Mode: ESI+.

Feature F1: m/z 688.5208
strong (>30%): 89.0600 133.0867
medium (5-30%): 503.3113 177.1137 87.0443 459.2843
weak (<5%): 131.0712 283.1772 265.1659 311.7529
By mass alone: 89.0600 C4H9O2+, 87.0443 C4H7O2+. RT 576 s.

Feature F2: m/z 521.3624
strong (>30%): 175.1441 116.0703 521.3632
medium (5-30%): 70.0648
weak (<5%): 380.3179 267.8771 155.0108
By mass alone: 116.0703 C5H10NO2+, 70.0648 C4H8N+. RT 579 s.

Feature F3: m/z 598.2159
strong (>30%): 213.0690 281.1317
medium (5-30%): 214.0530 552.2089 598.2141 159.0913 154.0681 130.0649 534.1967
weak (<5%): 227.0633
Tentative composition C29H36N5O5S2+. RT 580 s.
Peak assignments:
130.0649 C9H8N+
154.0681 C8H12NS+
159.0913 C10H11N2+
214.0530 C9H12NO3S+
534.1967 C28H32N5O2S2+ loss of CH2O2 + H2O
552.2089 C28H34N5O3S2+ loss of CH2O2
598.2141 precursor

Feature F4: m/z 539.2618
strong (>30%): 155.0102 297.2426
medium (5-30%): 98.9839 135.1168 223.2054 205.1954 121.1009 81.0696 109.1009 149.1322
A weak lead: LPI 15:1, C24H45O12P, [M+H-H2O]+. RT 581 s.
Peak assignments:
81.0696 C6H9+
98.9839 H4O4P+
109.1009 C8H13+
121.1009 C9H13+
135.1168 C10H15+
149.1322 C11H17+
155.0102 C3H8O5P+
205.1954 C15H25+
223.2054 C15H27O+
297.2426 C18H33O3+

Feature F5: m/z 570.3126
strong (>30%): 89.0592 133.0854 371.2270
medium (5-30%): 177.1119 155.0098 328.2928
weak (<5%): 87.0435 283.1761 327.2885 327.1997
A weak lead: LPI 17:0, C26H51O12P, [M+H-H2O]+. The selected precursor is its M+1 isotope peak. RT 583 s.

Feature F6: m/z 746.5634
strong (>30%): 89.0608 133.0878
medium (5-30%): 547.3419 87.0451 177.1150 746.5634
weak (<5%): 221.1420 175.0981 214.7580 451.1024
Tentative composition C37H80NO13+. This scan alone may not settle the call. RT 588 s.

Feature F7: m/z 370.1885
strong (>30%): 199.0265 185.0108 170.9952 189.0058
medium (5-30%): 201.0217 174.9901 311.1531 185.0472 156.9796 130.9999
Probably not a sample metabolite as such: calcium adduct ion, CaC15H30N4O4+. RT 588 s.

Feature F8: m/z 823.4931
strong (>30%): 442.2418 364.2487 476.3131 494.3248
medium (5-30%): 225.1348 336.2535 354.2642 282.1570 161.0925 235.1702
Unknown. RT 593 s.

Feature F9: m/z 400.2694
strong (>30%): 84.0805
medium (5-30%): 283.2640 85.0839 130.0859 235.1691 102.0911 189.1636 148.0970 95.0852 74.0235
Candidate ion formulas, none certain: C21H38NO6+ (72% of fragment height). If right, neutral C21H37NO6, [M+H]+. Assuming C21H38NO6+: main product ions: 235.1691 C15H23O2+, 189.1636 C14H21+, 148.0970 C6H14NO3+, 130.0859 C6H12NO2+, 102.0911 C5H12NO+, 95.0852 C7H11+, 84.0805 C5H10N+, 74.0235 C2H4NO2+. RT 594 s.

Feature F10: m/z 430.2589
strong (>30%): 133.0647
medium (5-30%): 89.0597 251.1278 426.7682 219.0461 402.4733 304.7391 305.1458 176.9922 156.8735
Tentative composition C25H36NO5+. This scan alone may not settle the call. RT 598 s.
Peak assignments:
133.0647 C9H9O+
251.1278 C14H19O4+

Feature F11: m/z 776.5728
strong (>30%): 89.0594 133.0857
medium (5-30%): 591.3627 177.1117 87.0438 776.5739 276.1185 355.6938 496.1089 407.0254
Tentative composition C38H82NO14+. The call may need more than this one scan. RT 602 s.
Structure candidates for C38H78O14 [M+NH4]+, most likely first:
23% CCCCCCCCCCCCOCCOCCOCCOCCOCCOCCOCCOCCOCCOCCOCCOCCOCCO
77% something else
Peak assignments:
87.0438 C4H7O2+
89.0594 C4H9O2+
133.0857 C6H13O3+
177.1117 C8H17O4+
776.5739 precursor

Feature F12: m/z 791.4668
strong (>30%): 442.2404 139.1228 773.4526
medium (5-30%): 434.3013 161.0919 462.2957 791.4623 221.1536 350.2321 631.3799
By mass alone: 161.0919 C6H13N2O3+, 139.1228 C8H15N2+. RT 608 s.

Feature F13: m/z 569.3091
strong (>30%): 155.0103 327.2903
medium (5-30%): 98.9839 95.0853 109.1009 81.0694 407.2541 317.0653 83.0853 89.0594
A weak lead: LPI 17:0, C26H51O12P, [M+H-H2O]+. RT 608 s.
Peak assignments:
81.0694 C6H9+
83.0853 C6H11+
89.0594 C4H9O2+
95.0853 C7H11+
98.9839 H4O4P+
109.1009 C8H13+
155.0103 C3H8O5P+
407.2541 C20H40O6P+

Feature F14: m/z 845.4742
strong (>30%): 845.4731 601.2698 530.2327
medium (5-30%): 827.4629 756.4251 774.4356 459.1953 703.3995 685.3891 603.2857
Tentative composition C39H66N8NaO11+. RT 626 s.
Structure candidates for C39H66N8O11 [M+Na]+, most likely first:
18% CCC(C)CC1CCC(O)(C(C)(O)C(=O)NC2C(=O)N3NCCCC3C(=O)N3NCCCC3C(=O)NCC(=O)N(C)CC(=O)N(C)CC(=O)OC2C(C)C)OC1CC
82% something else
Peak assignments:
601.2698 C25H38N8NaO8+
827.4629 C39H64N8NaO10+ loss of H2O
845.4731 precursor

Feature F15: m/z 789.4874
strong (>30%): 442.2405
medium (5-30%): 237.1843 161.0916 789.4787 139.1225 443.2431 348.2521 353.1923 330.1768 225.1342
By mass alone: 161.0916 C6H13N2O3+, 139.1225 C8H15N2+. RT 627 s.

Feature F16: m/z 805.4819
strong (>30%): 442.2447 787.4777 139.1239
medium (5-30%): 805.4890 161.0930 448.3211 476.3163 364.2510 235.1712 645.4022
C39H65N8O10+; most likely C39H64N8O10 as [M+H]+. No structure assigned. RT 629 s.
Peak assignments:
364.2510 C24H32N2O+•
442.2447 C23H32N5O4+
448.3211 C30H42NO2+
476.3163 C31H42NO3+
805.4890 precursor

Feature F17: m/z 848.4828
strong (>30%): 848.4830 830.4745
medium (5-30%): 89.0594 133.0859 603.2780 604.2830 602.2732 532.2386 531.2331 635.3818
By mass alone: 133.0859 C6H13O3+, 89.0594 C4H9O2+. RT 629 s.

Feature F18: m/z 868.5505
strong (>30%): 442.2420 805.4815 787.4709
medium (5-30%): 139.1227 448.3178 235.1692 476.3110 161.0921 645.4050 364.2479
By mass alone: 161.0921 C6H13N2O3+, 139.1227 C8H15N2+. RT 629 s.

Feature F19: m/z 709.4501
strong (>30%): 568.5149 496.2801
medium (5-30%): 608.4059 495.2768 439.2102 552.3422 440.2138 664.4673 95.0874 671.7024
Tentative composition C34H70KO12+. This ion alone may not settle the call. RT 648 s.

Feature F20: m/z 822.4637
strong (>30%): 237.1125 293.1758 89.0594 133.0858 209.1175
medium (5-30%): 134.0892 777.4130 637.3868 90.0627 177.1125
By mass alone: 133.0858 C6H13O3+, 89.0594 C4H9O2+. RT 652 s.

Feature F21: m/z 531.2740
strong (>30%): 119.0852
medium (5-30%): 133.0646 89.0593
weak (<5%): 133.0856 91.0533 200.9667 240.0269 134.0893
By mass alone: 119.0852 C9H11+, 89.0593 C4H9O2+. Candidate ion formulas, none certain: C25H43N2O8S+ (88% of fragment height). RT 660 s.

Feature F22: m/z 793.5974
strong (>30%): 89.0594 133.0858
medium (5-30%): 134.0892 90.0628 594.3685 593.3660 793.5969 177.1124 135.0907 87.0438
By mass alone: 133.0858 C6H13O3+, 89.0594 C4H9O2+, 87.0438 C4H7O2+. RT 661 s.

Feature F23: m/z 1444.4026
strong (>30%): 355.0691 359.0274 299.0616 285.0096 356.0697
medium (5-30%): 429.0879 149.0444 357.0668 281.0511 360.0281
By mass alone: 149.0444 C5H9O5+. RT 669 s.

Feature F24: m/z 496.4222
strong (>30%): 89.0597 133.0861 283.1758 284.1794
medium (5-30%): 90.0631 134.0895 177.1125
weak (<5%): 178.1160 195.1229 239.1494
Tentative composition C26H58NO7+. RT 681 s.
Structure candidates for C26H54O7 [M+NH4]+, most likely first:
27% 3,6,9,12,15,18-Hexaoxadotriacontan-1-ol, CCCCCCCCCCCCCCOCCOCCOCCOCCOCCOCCO
6% CCCCCCCCCCCCC(C)OCCOCCOCCOCCOCCOCCO (in silico)
67% something else
Peak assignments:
195.1229 C8H19O5+

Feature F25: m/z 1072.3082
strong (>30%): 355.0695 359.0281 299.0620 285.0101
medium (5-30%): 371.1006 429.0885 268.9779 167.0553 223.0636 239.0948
Reads as siloxane background ion. RT 747 s.

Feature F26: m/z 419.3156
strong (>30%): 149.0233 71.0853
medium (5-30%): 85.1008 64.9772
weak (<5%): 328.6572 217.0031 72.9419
Candidate ion formulas, none certain: C26H43O4+ (71% of fragment height). If right, neutral C26H42O4, [M+H]+. Assuming C26H43O4+: peaks explained: 149.0233 C8H5O3+, 85.1008 C6H13+, 71.0853 C5H11+. RT 748 s.

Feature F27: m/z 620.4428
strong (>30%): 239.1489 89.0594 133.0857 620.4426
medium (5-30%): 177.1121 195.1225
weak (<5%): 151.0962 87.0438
By mass alone: 133.0857 C6H13O3+, 89.0594 C4H9O2+. RT 748 s.

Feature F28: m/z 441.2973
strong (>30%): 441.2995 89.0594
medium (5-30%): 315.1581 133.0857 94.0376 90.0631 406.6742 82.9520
Tentatively Diisononyl phthalate, CC(C)CCCCCCOC(=O)c1ccccc1C(=O)OCCCCCCC(C)C or a related isomer (C26H42O4, [M+Na]+). This ion alone may not settle the call. RT 749 s.

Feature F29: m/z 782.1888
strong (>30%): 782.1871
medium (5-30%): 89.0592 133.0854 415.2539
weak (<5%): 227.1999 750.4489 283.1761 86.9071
By mass alone: 133.0854 C6H13O3+, 89.0592 C4H9O2+. RT 770 s.

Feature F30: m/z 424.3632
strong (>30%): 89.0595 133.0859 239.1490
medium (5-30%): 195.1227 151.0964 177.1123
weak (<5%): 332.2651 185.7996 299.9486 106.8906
Likely Laureth-5, CCCCCCCCCCCCOCCOCCOCCOCCOCCO or a close isomer (C22H46O6, [M+NH4]+). Class: Organooxygen compounds. RT 782 s.
Structure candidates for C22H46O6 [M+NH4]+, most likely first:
49% Laureth-5, CCCCCCCCCCCCOCCOCCOCCOCCOCCO
17% CCCCCCCCCCC(C)OCCOCCOCCOCCOCCO
9% CCCCCCCCCC(CC)OCCOCCOCCOCCOCCO
4% CCCCCCCC(CCCC)OCCOCCOCCOCCOCCO
21% something else
Peak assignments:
151.0964 C6H15O4+
195.1227 C8H19O5+
239.1490 C10H23O6+

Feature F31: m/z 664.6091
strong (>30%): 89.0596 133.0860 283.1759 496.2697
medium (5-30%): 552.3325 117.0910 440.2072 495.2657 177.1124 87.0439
Tentative composition C38H82NO7+. RT 783 s.
Structure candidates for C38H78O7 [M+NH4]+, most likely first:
13% CCCCCCCCCCCCCOCCOCCOCCOCCOCCOCCOCCCCCCCCCCCCC
6% CCCCCCCCCCCCCCCCCCCCCCCCCCOCCOCCOCCOCCOCCOCCO (in silico)
81% something else
Peak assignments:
87.0439 C4H7O2+
117.0910 C6H13O2+

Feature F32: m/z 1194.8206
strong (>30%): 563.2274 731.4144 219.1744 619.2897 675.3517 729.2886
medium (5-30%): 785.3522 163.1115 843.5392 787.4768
Tentative composition C73H112NO12+. RT 808 s.
Peak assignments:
163.1115 C11H15O+
219.1744 C15H23O+
675.3517 C40H51O9+
729.2886 C41H45O12+
731.4144 C44H59O9+
785.3522 C45H53O12+
787.4768 C48H67O9+
843.5392 C52H75O9+

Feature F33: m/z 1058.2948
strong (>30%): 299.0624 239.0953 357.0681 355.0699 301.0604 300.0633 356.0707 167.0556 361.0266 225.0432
Reads as siloxane background ion. This scan alone may not settle the call. RT 820 s.

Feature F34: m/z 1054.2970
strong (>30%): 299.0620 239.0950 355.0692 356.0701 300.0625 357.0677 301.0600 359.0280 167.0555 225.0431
Reads as siloxane background ion. This scan alone may not settle the call. RT 828 s.

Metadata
Sample origin: Amycolatopsis japonicum
Instrument: Orbitrap ID-X
Preparation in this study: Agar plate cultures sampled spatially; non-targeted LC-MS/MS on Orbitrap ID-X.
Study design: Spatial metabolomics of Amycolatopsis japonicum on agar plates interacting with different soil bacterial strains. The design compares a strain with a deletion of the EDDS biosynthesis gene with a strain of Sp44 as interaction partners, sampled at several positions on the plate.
Sample: setting: agar plate
Dataset: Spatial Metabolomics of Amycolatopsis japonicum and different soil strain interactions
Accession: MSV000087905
